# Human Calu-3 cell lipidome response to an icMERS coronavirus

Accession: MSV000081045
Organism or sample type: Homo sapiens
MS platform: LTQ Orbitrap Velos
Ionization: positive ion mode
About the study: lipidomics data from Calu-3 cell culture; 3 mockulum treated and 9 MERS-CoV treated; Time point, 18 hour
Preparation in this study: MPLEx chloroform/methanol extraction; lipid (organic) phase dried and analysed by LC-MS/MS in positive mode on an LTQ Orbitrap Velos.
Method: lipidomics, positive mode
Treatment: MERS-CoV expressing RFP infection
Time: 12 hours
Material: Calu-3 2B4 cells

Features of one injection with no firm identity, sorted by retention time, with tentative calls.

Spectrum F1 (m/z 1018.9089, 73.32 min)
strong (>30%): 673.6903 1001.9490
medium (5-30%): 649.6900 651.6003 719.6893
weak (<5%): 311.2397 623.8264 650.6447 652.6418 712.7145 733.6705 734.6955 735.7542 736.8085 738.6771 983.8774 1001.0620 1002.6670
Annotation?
Ion formula probably C67H120NO5+. A better scan would help confirm this.

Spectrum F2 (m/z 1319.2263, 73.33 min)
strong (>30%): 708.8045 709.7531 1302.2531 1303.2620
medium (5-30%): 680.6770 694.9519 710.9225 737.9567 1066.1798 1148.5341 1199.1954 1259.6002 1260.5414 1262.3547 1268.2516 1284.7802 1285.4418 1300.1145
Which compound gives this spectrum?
Ion formula probably C90H160NO4+. This ion alone may not settle the call. Some main peaks are unassigned, so the spectrum may be mixed.

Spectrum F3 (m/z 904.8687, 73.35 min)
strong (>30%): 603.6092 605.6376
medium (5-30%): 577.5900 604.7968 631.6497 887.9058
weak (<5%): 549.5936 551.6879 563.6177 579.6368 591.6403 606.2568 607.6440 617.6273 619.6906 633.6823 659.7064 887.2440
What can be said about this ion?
Ion formula probably C58H114NO5+. A better scan would help confirm this.
